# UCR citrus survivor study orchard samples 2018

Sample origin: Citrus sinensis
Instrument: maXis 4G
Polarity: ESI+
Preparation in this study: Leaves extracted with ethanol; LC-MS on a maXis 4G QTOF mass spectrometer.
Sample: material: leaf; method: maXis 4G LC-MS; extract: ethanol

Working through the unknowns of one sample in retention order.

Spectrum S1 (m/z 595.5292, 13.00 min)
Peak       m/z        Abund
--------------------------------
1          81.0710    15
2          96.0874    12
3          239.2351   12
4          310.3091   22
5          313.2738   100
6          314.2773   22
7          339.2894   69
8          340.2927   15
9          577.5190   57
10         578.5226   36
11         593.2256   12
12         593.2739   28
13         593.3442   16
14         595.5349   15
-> Likely formula C37H70O5 ([M+H]+, ion C37H71O5+). Likely class: Glycerolipids. Estimated probability 0.80.
Peak assignments: m/z 313.2738 C19H37O3+; m/z 339.2894 C21H39O3+; m/z 577.5190 C37H69O4+; m/z 595.5349 C37H71O5+ precursor

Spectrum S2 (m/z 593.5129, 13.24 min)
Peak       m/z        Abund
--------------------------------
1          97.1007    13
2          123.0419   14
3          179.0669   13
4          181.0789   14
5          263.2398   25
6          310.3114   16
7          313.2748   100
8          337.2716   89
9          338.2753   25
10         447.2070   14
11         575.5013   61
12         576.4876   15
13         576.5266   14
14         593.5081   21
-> Likely formula C37H68O5 ([M+H]+, ion C37H69O5+).

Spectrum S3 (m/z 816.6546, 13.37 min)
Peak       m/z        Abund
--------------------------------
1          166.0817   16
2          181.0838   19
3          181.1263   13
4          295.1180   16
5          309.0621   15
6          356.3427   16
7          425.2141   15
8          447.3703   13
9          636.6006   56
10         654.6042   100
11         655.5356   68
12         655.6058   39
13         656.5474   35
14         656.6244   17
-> Tentatively the lipid HexCer 40:1;O4 (C46H89NO10, [M+H]+).

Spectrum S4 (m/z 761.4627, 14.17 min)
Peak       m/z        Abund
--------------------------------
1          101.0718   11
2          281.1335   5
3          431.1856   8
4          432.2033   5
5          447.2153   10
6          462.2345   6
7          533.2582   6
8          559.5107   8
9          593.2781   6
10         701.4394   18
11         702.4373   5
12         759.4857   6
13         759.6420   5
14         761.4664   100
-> Mass differences fit C2H4O2 to 701.4394. Low-mass fragments fit 101.0718 C4H9N2O+. Formula: undetermined. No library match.

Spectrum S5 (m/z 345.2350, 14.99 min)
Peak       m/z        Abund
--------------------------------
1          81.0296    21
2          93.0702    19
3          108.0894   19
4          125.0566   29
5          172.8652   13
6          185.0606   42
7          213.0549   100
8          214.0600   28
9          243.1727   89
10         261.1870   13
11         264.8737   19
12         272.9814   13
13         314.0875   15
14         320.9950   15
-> Low-mass fragments fit 93.0702 C7H9+. Formula: undetermined. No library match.
